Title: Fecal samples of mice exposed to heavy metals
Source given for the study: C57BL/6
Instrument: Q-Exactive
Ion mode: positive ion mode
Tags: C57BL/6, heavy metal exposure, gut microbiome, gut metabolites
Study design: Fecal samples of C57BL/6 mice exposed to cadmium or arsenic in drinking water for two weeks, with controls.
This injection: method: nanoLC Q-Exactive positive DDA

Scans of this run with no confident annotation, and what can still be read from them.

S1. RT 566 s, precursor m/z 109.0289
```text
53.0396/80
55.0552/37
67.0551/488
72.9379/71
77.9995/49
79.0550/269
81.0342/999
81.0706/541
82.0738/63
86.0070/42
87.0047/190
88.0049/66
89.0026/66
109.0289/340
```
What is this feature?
The ion is C6H5O2+.

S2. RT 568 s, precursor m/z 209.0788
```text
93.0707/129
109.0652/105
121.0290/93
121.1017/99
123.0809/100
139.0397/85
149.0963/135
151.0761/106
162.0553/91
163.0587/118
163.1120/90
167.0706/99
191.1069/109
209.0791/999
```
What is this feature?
The ion is C9H14NaO4+. This ion alone may not settle the call. Confidence 0.98.
Peak assignments: 93.0707 = C7H9+; 109.0652 = C7H9O+; 121.0290 = C7H5O2+ (loss of C2H9NaO2); 139.0397 = C7H7O3+ (loss of C2H7NaO); 151.0761 = C9H11O2+ (loss of H3NaO2); 167.0706 = C9H11O3+ (loss of H3NaO); 209.0791 = C9H14NaO4+ precursor

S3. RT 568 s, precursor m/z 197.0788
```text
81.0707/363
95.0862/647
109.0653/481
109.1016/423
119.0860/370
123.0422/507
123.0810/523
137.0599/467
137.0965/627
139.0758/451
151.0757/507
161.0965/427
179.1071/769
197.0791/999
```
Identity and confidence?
Ion C8H14NaO4+, likely [M+Na]+ of C8H14O4; structure open. Confidence 0.72.
Peak assignments: 81.0707 = C6H9+; 95.0862 = C7H11+; 109.0653 = C7H9O+ (loss of CH5NaO3); 123.0422 = C5H8NaO2+ (loss of C3H6O2); 137.0599 = C8H9O2+ (loss of H5NaO2); 139.0758 = C8H11O2+ (loss of H3NaO2); 197.0791 = C8H14NaO4+ precursor

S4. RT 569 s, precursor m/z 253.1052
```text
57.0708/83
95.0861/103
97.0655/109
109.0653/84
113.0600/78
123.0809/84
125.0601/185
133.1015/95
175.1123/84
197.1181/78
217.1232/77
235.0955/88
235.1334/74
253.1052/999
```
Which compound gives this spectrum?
Ion C11H18NaO5+, likely [M+Na]+ of C11H18O5; structure open. Confidence 0.87.
Peak assignments: 57.0708 = C4H9+; 95.0861 = C7H11+; 97.0655 = C6H9O+; 109.0653 = C7H9O+; 113.0600 = C6H9O2+; 125.0601 = C7H9O2+; 133.1015 = C10H13+; 235.0955 = C11H16NaO4+ (loss of H2O); 253.1052 = C11H18NaO5+ precursor

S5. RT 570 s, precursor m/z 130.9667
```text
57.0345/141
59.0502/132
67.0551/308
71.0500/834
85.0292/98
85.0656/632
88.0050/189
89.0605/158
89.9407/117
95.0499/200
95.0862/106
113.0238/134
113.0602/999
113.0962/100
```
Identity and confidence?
Formula: undetermined. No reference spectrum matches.

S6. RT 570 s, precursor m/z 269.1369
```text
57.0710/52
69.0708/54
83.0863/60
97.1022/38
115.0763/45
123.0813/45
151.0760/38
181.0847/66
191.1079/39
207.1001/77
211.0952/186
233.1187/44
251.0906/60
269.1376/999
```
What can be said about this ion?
Ion formula probably C12H22NaO5+. Confidence 0.63.
Peak assignments: 57.0710 = C4H9+; 69.0708 = C5H9+; 83.0863 = C6H11+; 97.1022 = C7H13+; 115.0763 = C6H11O2+; 151.0760 = C9H11O2+; 181.0847 = C8H14NaO3+ (loss of C4H8O2); 191.1079 = C12H15O2+ (loss of H7NaO3); 207.1001 = C10H16NaO3+ (loss of C2H6O2); 211.0952 = C9H16NaO4+ (loss of C3H6O); 269.1376 = C12H22NaO5+ precursor

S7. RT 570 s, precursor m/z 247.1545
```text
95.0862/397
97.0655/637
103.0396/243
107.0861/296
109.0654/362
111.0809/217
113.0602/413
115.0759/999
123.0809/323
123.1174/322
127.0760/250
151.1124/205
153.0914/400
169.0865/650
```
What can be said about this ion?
Ion C12H23O5+, likely [M+H]+ of C12H22O5; structure open. Confidence 0.85.
Peak assignments: 95.0862 = C7H11+; 97.0655 = C6H9O+; 103.0396 = C4H7O3+; 107.0861 = C8H11+; 109.0654 = C7H9O+; 111.0809 = C7H11O+; 113.0602 = C6H9O2+; 115.0759 = C6H11O2+; 123.1174 = C9H15+; 127.0760 = C7H11O2+; 151.1124 = C10H15O+ (loss of C2H8O4); 153.0914 = C9H13O2+ (loss of C3H10O3); 169.0865 = C9H13O3+ (loss of C3H10O2)

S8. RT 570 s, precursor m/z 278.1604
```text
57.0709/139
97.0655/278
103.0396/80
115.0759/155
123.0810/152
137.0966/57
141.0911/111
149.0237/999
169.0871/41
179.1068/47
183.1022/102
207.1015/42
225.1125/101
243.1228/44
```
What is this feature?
Ion C12H24NO6+, likely [M+NH4]+ of C12H20O6; structure open. Confidence 0.75.
Peak assignments: 57.0709 = C4H9+; 97.0655 = C6H9O+; 103.0396 = C4H7O3+; 115.0759 = C6H11O2+; 137.0966 = C9H13O+; 141.0911 = C8H13O2+; 149.0237 = C8H5O3+; 169.0871 = C9H13O3+; 183.1022 = C10H15O3+ (loss of C2H9NO3); 225.1125 = C12H17O4+ (loss of 2 H2O + NH3)
